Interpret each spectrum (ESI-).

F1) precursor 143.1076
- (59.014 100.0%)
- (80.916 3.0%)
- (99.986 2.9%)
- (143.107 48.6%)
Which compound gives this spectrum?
C8H15O2-; most likely C8H16O2 as [M-H]-. No structure assigned. It comes off at 1.3 min. Energy setting: 35.
Structure candidates for C8H16O2 [M-H]-, most likely first: 25% Hexyl acetate, CCCCCCOC(C)=O; 75% not listed
Assigned peaks: 143.107 precursor; 59.014 C2H3O2- (C6H12 lost)

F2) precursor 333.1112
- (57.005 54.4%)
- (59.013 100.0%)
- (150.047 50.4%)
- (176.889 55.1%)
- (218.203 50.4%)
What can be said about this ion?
Ion formula C15H22ClO6-; adduct and structure open. Another ion of the same compound would help confirm this. Much of the strong signal is not assigned to this ion. It comes off at 1.4 min. Energy setting: 35.

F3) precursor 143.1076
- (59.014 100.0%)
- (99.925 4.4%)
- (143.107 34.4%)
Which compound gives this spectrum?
C8H15O2-; most likely C8H16O2 as [M-H]-. No structure assigned. It comes off at 1.5 min. Energy setting: 35.
Structure candidates for C8H16O2 [M-H]-, most likely first: 25% Hexyl acetate, CCCCCCOC(C)=O; 75% not listed
Assigned peaks: 143.107 precursor; 59.014 C2H3O2- (C6H12 lost)

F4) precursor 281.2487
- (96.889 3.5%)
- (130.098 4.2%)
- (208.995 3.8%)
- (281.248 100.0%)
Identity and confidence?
Best ion formula, uncertain: C18H33O2-. May be an in-source fragment. It comes off at 1.3 min. Energy setting: 35.

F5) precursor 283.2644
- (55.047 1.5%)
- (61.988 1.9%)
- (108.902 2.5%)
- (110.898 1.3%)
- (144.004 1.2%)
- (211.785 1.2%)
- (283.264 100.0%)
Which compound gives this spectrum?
Best ion formula, uncertain: C18H35O2-. It comes off at 1.5 min. Energy setting: 35.

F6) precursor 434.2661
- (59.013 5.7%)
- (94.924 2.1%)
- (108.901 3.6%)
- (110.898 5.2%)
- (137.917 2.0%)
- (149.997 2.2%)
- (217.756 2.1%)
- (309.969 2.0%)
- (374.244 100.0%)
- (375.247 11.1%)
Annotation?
Best ion formula, uncertain: C23H36N3O5-. Another ion of the same compound would help confirm this. It comes off at 1.5 min. Energy setting: 35.
Assigned peaks: 374.244 C21H32N3O3- (C2H4O2 lost); 59.013 C2H3O2-

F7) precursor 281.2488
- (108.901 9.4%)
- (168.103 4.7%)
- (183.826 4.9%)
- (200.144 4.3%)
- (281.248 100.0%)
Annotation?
Best ion formula, uncertain: C18H33O2-. May be an in-source fragment. It comes off at 1.4 min. Energy setting: 35.

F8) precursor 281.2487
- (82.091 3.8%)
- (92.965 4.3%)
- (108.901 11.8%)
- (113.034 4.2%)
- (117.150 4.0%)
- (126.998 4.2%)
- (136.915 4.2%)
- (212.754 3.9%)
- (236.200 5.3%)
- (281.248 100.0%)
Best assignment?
Best ion formula, uncertain: C18H33O2-. May be an in-source fragment. It comes off at 1.5 min. Energy setting: 35.

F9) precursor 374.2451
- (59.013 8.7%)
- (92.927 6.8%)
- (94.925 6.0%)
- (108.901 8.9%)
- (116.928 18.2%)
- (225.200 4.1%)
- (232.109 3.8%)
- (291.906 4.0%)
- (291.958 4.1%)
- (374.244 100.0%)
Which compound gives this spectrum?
Best ion formula, uncertain: C21H32N3O3-. A better scan would help confirm this. It comes off at 1.5 min. Energy setting: 35.

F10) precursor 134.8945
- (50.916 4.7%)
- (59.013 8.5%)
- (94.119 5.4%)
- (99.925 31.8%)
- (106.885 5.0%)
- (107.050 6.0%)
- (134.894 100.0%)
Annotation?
Unknown. It comes off at 1.4 min. Energy setting: 35.

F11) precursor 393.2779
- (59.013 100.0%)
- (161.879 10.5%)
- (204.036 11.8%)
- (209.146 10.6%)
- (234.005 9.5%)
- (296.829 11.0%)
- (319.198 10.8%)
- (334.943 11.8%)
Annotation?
Best ion formula, uncertain: C20H42O5P-. It comes off at 1.3 min. Energy setting: 35.
Assigned peaks: 59.013 C2H3O2-

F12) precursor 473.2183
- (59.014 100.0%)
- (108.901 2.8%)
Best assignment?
Best ion formula, uncertain: C26H33O8-. A better scan would help confirm this. It comes off at 1.5 min. Energy setting: 35.
Assigned peaks: 59.014 C2H3O2-

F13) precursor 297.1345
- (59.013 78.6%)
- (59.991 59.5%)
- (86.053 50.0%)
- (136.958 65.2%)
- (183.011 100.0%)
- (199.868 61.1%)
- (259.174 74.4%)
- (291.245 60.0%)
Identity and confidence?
Ion formula C15H21O6-; adduct and structure open. A better scan would help confirm this. It comes off at 1.5 min. Energy setting: 35.

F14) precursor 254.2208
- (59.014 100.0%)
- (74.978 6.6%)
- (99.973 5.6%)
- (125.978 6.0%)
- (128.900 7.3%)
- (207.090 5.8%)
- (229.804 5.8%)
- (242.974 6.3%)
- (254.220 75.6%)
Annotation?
Best ion formula, uncertain: C16H29O2-. The selected precursor is its M+1 isotope peak. It comes off at 1.5 min. Energy setting: 35.

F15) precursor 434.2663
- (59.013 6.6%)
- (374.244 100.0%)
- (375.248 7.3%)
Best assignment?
Best ion formula, uncertain: C23H36N3O5-. Another ion of the same compound would help confirm this. It comes off at 1.4 min. Energy setting: 35.
Assigned peaks: 374.244 C21H32N3O3- (C2H4O2 lost); 59.013 C2H3O2-

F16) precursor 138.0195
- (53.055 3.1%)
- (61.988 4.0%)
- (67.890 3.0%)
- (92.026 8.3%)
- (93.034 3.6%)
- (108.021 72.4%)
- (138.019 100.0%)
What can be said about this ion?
C6H4NO3-; most likely C6H5NO3 as [M-H]-. No structure assigned. It comes off at 1.4 min. Energy setting: 35.

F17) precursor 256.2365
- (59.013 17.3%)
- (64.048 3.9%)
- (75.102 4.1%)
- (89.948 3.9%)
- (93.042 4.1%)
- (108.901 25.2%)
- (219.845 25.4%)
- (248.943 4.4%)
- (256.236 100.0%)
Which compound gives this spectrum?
Ion formula C16H31O2-; adduct and structure open. The selected precursor is its M+1 isotope peak. It comes off at 1.4 min. Energy setting: 35.

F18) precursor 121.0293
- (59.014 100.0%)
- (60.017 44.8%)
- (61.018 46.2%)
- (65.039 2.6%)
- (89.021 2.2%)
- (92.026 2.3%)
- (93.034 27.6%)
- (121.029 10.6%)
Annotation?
C7H5O2-; most likely C7H6O2 as [M-H]-. No structure assigned. It comes off at 1.5 min. Energy setting: 35.

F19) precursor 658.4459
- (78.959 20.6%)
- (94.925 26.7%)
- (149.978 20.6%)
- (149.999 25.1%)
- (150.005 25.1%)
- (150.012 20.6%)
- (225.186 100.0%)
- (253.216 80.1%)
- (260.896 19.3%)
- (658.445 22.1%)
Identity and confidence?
Probably PE 30:2, C35H66NO8P, as [M-H]-. It comes off at 1.4 min. Energy setting: 35.

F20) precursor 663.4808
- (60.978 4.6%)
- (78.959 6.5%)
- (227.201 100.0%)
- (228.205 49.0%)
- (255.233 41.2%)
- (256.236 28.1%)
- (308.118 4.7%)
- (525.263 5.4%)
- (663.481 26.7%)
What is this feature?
[M-H]- of PE 30:0, C35H70NO8P. The selected precursor is its M+1 isotope peak. It comes off at 1.4 min. Energy setting: 35.

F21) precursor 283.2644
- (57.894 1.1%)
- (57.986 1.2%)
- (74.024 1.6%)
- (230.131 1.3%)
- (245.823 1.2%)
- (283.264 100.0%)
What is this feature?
Best ion formula, uncertain: C18H35O2-. It comes off at 1.4 min. Energy setting: 35.

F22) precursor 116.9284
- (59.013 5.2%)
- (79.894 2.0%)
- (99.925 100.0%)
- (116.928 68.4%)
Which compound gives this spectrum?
Likely inorganic or metal-containing ion. It comes off at 1.5 min. Energy setting: 35.

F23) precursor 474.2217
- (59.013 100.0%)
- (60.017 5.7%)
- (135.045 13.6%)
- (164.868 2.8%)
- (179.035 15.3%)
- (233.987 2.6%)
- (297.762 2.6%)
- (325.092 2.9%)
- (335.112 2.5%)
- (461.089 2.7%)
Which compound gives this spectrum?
Best ion formula, uncertain: C26H33O8-. The selected precursor is its M+1 isotope peak. It comes off at 1.3 min. Energy setting: 35.

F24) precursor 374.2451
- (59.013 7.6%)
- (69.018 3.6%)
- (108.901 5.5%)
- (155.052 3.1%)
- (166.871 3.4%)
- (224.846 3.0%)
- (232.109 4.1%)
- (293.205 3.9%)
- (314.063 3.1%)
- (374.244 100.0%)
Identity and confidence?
Best ion formula, uncertain: C21H32N3O3-. A better scan would help confirm this. It comes off at 1.4 min. Energy setting: 35.

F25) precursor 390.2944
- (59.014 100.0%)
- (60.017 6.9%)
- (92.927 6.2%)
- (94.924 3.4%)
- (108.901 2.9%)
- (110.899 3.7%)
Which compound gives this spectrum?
Ion formula C21H41O6-; adduct and structure open. The selected precursor is its M+1 isotope peak. It comes off at 1.5 min. Energy setting: 35.

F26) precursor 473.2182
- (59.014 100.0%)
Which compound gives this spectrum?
Best ion formula, uncertain: C26H33O8-. A better scan would help confirm this. It comes off at 1.4 min. Energy setting: 35.
Assigned peaks: 59.014 C2H3O2-

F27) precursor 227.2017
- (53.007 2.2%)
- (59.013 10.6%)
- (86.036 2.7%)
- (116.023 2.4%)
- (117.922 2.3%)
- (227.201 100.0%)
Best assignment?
C14H27O2-; most likely C14H28O2 as [M-H]-. No structure assigned. It comes off at 1.5 min. Energy setting: 35.
Structure candidates for C14H28O2 [M-H]-, most likely first: 25% Dodecyl acetate, CCCCCCCCCCCCOC(C)=O; 4% dodecan-6-yl acetate, CCCCCCC(CCCCC)OC(C)=O; 3% 10-methylundecyl acetate, CC(=O)OCCCCCCCCCC(C)C; 68% not listed
Assigned peaks: 227.201 precursor; 59.013 C2H3O2-

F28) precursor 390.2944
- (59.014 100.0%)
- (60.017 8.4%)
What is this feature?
Ion formula C21H41O6-; adduct and structure open. The selected precursor is its M+1 isotope peak. It comes off at 1.4 min. Energy setting: 35.

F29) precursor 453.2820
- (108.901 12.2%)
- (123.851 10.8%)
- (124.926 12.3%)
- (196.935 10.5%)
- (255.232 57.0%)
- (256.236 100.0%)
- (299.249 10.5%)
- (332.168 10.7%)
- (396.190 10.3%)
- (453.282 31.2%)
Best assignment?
Ion formula C21H43NO7P-; adduct and structure open. The selected precursor is its M+1 isotope peak. It comes off at 1.5 min. Energy setting: 35.

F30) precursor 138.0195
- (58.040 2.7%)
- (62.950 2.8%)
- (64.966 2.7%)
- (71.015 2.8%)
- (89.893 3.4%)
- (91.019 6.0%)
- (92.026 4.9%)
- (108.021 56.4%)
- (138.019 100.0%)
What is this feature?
C6H4NO3-; most likely C6H5NO3 as [M-H]-. No structure assigned. It comes off at 1.4 min. Energy setting: 35.

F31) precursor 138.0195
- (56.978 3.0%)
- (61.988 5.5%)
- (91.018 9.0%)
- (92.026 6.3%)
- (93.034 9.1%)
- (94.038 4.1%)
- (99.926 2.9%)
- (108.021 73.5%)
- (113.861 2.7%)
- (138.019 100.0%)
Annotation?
C6H4NO3-; most likely C6H5NO3 as [M-H]-. No structure assigned. It comes off at 1.5 min. Energy setting: 35.

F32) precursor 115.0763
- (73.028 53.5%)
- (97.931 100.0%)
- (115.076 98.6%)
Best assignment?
Ion formula C6H11O2-; adduct and structure open. A better scan would help confirm this. It comes off at 1.5 min. Energy setting: 35.

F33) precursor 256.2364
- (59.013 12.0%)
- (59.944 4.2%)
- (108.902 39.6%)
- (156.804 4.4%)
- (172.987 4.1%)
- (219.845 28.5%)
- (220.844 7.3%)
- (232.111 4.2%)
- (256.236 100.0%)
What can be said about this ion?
Ion formula C16H31O2-; adduct and structure open. The selected precursor is its M+1 isotope peak. It comes off at 1.5 min. Energy setting: 35.

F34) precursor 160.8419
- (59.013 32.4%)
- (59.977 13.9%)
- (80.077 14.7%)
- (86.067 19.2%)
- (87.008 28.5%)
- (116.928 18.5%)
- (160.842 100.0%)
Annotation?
Likely inorganic or metal-containing ion. A better scan would help confirm this. It comes off at 1.5 min. Energy setting: 35.

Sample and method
Organism or sample type: Vibrio cholerae
Instrument: Thermo Fusion Orbitrap
Material: bacterial cells
Method: hilic neg
Strain: N16961 background
Title: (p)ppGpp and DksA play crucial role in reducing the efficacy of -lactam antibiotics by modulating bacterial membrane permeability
